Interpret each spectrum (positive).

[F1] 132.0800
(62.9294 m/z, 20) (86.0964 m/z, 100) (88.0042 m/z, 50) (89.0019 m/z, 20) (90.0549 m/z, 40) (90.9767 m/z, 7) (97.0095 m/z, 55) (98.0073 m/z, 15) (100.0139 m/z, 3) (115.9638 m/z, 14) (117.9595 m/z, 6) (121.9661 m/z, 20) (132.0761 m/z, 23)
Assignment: Not annotated. Observed at 5.7 min.

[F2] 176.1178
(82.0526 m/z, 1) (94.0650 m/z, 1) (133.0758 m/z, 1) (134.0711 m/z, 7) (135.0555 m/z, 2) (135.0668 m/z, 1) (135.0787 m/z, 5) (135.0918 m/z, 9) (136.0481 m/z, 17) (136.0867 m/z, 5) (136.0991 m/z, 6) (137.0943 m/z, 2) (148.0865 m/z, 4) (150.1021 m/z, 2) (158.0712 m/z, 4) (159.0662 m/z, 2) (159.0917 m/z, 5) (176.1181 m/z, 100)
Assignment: Precursor loses NH3 to 159.0917, C2H4 to 148.0865, C3H6 to 134.0711. The ion is C10H14N3+. Observed at 5.7 min.

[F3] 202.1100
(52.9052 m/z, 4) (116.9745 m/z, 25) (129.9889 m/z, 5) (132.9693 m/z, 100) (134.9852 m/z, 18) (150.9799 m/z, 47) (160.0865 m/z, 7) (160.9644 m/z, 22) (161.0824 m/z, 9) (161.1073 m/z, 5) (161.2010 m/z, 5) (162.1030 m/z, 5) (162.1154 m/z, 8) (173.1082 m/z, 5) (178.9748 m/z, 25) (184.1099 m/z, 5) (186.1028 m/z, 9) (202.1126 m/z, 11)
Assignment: Fragments with one fitting formula: 161.1073 C10H13N2+, 160.0865 C9H10N3+. Observed at 5.7 min.

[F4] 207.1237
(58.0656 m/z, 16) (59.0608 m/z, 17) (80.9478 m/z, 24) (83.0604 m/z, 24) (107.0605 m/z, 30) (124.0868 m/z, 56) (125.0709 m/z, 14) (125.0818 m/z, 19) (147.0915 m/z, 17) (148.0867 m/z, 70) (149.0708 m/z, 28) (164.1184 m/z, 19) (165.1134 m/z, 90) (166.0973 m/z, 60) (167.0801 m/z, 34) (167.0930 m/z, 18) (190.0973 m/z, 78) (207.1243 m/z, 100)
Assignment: Precursor loses NH3 to 190.0973, C2H2O to 165.1134, HNCO to 164.1184. The ion is C10H15N4O+. A better scan would help confirm this. Observed at 5.7 min.

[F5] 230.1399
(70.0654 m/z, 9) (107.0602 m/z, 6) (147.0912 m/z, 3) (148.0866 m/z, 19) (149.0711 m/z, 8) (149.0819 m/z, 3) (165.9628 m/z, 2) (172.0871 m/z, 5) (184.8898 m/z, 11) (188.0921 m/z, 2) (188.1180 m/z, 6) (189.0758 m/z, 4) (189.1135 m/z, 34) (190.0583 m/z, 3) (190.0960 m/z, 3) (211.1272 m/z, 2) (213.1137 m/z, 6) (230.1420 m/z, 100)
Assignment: Precursor loses NH3 to 213.1137. Fragments with one fitting formula: 148.0866 C8H10N3+, 147.0912 C9H11N2+, 107.0602 C6H7N2+, 70.0654 C4H8N+. Observed at 5.7 min.

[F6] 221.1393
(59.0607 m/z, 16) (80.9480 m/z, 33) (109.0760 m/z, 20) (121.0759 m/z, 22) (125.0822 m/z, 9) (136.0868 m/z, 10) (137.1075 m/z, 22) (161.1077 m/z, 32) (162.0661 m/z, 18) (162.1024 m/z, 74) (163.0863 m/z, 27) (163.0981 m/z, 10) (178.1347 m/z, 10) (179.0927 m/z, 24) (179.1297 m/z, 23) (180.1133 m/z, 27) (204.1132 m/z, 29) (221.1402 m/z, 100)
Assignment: Precursor loses NH3 to 204.1132, C2H2O to 179.1297, C3H6 to 179.0927, C3H9N to 162.0661. Peaks explained: 204.1132 C11H14N3O+, 162.1024 C9H12N3+, 161.1077 C10H13N2+. Ion formula probably C11H17N4O+. Observed at 5.8 min.

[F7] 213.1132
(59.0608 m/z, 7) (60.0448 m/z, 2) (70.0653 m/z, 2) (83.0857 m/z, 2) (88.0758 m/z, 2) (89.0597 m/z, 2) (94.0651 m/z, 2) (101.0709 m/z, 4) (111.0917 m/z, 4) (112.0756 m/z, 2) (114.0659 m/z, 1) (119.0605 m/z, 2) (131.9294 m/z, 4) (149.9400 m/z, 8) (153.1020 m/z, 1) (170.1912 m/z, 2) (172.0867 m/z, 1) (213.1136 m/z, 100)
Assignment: Ion formula probably C12H13N4+. This ion alone may not settle the call. Observed at 5.8 min.

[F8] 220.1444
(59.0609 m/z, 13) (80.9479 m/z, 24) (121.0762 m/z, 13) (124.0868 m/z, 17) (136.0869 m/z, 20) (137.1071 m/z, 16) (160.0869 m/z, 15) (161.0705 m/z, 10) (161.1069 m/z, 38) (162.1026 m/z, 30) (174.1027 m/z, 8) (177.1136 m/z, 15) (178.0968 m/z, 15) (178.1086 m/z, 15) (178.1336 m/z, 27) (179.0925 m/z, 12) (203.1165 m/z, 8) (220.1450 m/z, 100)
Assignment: Precursor loses C2H2O to 178.1336, C3H6 to 178.0968, C2H6O to 174.1027, C3H9N to 161.0705. Ion C12H18N3O+, likely [M+H]+ of C12H17N3O; structure open. A better scan would help confirm this. Observed at 5.8 min.

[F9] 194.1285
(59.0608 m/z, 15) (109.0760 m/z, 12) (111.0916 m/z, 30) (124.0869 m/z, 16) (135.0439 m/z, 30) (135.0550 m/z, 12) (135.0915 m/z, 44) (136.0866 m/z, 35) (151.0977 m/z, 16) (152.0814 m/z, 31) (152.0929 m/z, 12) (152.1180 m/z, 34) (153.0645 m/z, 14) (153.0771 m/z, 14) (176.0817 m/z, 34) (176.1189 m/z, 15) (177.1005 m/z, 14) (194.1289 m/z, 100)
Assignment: Precursor loses H2O to 176.1189, C2H2O to 152.1180, C3H6 to 152.0814, C3H9N to 135.0550. Main product ions: 152.1180 C8H14N3+, 152.0814 C7H10N3O+, 136.0866 C7H10N3+, 135.0915 C8H11N2+. Ion formula probably C10H16N3O+. Observed at 5.8 min.

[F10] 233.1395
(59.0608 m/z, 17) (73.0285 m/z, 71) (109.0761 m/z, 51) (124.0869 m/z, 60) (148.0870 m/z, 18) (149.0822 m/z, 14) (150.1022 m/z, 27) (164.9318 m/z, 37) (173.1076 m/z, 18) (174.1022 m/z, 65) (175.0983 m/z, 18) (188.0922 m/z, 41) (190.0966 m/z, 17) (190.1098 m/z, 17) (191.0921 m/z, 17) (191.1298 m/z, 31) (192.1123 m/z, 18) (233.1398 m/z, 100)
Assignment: Precursor loses C2H2O to 191.1298, C3H6 to 191.0921. Ion formula probably C12H17N4O+. This ion alone may not settle the call. Observed at 5.8 min.

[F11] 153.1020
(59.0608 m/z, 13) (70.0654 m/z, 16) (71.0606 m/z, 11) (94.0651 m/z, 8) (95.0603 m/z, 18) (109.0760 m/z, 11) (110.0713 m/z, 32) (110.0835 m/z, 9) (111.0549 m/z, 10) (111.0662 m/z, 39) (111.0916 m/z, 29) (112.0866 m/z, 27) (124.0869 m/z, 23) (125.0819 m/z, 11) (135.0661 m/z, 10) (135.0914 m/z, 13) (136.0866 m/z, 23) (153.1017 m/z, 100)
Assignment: Precursor loses H2O to 135.0914, C2H2O to 111.0916, C3H6 to 111.0549. Ion formula probably C8H13N2O+. Observed at 5.8 min.

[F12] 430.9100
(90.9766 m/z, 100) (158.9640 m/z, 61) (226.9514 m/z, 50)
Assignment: Reads as inorganic or metal-containing ion. Observed at 5.8 min.

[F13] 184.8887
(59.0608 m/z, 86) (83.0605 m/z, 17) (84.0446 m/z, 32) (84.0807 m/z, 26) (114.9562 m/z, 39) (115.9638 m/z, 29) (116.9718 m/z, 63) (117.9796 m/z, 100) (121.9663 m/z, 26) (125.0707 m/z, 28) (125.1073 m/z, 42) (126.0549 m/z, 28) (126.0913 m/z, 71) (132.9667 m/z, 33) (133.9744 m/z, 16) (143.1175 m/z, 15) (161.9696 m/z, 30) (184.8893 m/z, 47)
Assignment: Unknown. Observed at 5.8 min.

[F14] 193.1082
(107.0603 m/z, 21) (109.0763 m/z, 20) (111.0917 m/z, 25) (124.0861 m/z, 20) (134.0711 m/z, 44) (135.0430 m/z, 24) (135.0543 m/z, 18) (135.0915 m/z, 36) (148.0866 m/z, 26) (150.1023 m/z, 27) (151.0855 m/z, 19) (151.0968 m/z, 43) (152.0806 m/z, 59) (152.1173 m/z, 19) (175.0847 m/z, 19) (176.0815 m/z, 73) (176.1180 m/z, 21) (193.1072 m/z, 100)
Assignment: Precursor loses NH3 to 176.0815, C2H2O to 151.0968, HNCO to 150.1023, CH3NO to 148.0866. Ion formula probably C9H13N4O+. Observed at 5.8 min.

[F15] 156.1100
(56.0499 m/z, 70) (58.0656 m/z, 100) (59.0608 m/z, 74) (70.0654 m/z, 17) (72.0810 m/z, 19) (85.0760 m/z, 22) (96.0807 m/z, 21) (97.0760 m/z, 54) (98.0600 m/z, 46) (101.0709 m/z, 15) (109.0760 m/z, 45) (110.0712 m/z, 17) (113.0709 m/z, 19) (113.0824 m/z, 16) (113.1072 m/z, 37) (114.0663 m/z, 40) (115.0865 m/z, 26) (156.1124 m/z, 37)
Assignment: Assigned ions: 59.0608 C2H7N2+, 58.0656 C3H8N+. Ion C7H14N3O+, likely [M+H]+ of C7H13N3O; structure open. Observed at 5.8 min.

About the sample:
Mass spectrometer: Q Exactive
Study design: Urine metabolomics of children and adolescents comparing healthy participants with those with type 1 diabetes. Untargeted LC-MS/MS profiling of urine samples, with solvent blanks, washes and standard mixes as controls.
Run type: blank
Method: C18 RP-UHPLC positive mode, Q Exactive
Title: SEED Grants - - Urine
